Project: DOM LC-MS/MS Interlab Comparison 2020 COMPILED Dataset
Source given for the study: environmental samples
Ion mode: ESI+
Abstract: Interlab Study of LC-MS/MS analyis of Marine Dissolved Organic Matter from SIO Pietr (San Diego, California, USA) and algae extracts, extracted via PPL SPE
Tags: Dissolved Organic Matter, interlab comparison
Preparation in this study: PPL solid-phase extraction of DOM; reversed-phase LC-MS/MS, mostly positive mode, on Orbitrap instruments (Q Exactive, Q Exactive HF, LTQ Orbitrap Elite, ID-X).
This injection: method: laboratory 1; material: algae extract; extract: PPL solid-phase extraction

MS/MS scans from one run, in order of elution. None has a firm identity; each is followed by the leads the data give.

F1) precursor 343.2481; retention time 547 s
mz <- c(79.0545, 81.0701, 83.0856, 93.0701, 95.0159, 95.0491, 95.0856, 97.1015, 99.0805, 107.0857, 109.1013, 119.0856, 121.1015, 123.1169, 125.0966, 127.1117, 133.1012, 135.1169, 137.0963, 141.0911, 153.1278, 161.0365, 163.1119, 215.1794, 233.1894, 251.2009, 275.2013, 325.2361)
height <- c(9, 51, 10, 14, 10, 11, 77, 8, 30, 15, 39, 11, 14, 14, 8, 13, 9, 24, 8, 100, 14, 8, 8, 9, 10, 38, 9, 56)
label <- c("C6H7+", "C6H9+", "C6H11+", "C7H9+", NA, "C6H7O+", "C7H11+", "C7H13+", "C6H11O+", "C8H11+", "C8H13+", "C9H11+", NA, "C9H15+", "C8H13O+", "C8H15O+", "C10H13+", "C10H15+", "C9H13O+", "C8H13O2+", "C10H17O+ loss of C9H18O4", NA, "C11H15O+ loss of C8H20O4", "C16H23+ loss of C3H12O5", "C16H25O+ loss of C3H10O4", "C16H27O2+ loss of C3H8O3", "C18H27O2+ loss of CH8O3", NA)
Result: Likely formula C19H34O5 ([M+H]+, ion C19H35O5+).

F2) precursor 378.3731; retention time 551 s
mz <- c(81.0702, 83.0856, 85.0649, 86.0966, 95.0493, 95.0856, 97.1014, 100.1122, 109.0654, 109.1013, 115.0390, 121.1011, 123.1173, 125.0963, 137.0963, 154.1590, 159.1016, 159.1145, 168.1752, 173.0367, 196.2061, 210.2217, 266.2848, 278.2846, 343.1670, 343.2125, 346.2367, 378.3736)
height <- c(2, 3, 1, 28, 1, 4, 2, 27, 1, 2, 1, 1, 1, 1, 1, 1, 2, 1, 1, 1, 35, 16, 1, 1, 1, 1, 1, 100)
label <- c("C6H9+", "C6H11+", NA, "C5H12N+", NA, "C7H11+", "C7H13+", "C6H14N+", NA, "C8H13+", NA, NA, NA, NA, NA, NA, NA, NA, NA, NA, "C13H26N+ loss of C12H22O", "C14H28N+ loss of C11H20O", NA, NA, NA, NA, NA, "precursor")
Result: Tentative composition C25H48NO+.

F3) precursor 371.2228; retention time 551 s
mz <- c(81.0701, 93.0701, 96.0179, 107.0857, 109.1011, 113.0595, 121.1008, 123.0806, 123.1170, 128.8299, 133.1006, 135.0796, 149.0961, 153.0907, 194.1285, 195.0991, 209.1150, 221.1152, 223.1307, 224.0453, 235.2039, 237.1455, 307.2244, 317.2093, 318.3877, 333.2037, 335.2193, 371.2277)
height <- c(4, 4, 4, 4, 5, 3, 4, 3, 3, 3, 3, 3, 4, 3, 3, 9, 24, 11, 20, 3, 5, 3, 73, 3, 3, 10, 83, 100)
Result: Fragments with one fitting formula: 109.1011 C8H13+, 107.0857 C8H11+, 81.0701 C6H9+.

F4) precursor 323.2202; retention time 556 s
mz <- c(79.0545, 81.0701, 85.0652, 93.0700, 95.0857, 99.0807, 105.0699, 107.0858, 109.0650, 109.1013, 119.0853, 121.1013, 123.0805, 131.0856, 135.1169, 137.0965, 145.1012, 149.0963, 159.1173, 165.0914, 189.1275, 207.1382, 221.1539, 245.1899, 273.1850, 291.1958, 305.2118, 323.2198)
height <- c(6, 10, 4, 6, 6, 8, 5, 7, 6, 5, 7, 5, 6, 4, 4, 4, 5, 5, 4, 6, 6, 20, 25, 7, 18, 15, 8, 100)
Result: Fragments with one fitting formula: 165.0914 C10H13O2+, 159.1173 C12H15+, 149.0963 C10H13O+, 145.1012 C11H13+, 137.0965 C9H13O+, 135.1169 C10H15+, 131.0856 C10H11+, 123.0805 C8H11O+, 119.0853 C9H11+, 109.1013 C8H13+, 109.0650 C7H9O+, 107.0858 C8H11+, 105.0699 C8H9+, 99.0807 C6H11O+, 95.0857 C7H11+, 93.0700 C7H9+, 85.0652 C5H9O+, 81.0701 C6H9+, 79.0545 C6H7+.

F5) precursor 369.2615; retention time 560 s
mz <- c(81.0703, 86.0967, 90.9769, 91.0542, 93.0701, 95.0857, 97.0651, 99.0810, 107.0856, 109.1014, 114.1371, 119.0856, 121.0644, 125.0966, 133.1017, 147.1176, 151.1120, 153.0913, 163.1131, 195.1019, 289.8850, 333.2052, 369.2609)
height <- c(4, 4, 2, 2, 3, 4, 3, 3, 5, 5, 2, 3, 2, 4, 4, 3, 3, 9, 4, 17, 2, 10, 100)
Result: Fragments with one fitting formula: 153.0913 C9H13O2+, 151.1120 C10H15O+, 133.1017 C10H13+, 125.0966 C8H13O+, 119.0856 C9H11+, 109.1014 C8H13+, 107.0856 C8H11+, 99.0810 C6H11O+, 97.0651 C6H9O+, 95.0857 C7H11+, 93.0701 C7H9+, 91.0542 C7H7+, 86.0967 C5H12N+, 81.0703 C6H9+. Possible markers: 86.0967 (leucine or isoleucine immonium).

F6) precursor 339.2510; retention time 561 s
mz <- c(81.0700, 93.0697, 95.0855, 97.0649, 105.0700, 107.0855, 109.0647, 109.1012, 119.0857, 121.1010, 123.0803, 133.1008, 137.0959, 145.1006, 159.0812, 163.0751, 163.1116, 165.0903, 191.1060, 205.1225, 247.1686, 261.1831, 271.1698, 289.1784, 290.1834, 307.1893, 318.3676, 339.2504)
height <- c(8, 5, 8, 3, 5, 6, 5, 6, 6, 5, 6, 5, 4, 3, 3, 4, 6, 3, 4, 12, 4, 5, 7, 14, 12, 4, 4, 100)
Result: Fragments with one fitting formula: 163.1116 C11H15O+, 137.0959 C9H13O+, 133.1008 C10H13+, 123.0803 C8H11O+, 119.0857 C9H11+, 109.1012 C8H13+, 109.0647 C7H9O+, 107.0855 C8H11+, 105.0700 C8H9+, 97.0649 C6H9O+, 95.0855 C7H11+, 93.0697 C7H9+, 81.0700 C6H9+.

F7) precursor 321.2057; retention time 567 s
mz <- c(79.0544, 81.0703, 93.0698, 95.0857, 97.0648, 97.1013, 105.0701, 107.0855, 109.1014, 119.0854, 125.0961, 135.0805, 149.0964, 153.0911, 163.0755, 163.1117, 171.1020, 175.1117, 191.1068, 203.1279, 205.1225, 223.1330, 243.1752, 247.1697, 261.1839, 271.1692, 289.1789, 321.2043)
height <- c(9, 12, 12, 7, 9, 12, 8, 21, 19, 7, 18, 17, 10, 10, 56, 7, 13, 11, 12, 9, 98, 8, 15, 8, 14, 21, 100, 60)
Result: Precursor loses CH4O to 289.1789, C2H4O2 to 261.1839. Fragments with one fitting formula: 171.1020 C9H15O3+, 163.1117 C11H15O+, 149.0964 C10H13O+, 135.0805 C9H11O+, 125.0961 C8H13O+, 119.0854 C9H11+, 109.1014 C8H13+, 107.0855 C8H11+, 105.0701 C8H9+, 97.1013 C7H13+, 97.0648 C6H9O+, 95.0857 C7H11+, 93.0698 C7H9+, 81.0703 C6H9+, 79.0544 C6H7+.

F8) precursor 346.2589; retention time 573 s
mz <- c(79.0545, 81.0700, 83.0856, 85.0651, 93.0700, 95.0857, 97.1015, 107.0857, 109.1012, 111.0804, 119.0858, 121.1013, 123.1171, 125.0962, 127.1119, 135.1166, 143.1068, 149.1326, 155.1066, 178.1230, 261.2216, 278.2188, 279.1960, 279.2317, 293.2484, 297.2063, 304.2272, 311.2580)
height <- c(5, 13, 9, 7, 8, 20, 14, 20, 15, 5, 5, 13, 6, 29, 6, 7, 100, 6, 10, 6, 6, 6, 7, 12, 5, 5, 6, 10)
label <- c("C6H7+", "C6H9+", "C6H11+", "C5H9O+", "C7H9+", "C7H11+", "C7H13+", "C8H11+", "C8H13+", "C7H11O+", "C9H11+", NA, "C9H15+", "C8H13O+", "C8H15O+", "C10H15+", "C8H15O2+", "C11H17+ loss of C7H19NO5", "C9H15O2+ loss of C9H21NO3", "C11H16NO+ loss of C7H20O4", NA, NA, "C17H27O3+ loss of CH9NO2", NA, NA, "C17H29O4+ loss of CH7NO", NA, NA)
Result: Likely formula C18H32O5 ([M+NH4]+, ion C18H36NO5+).
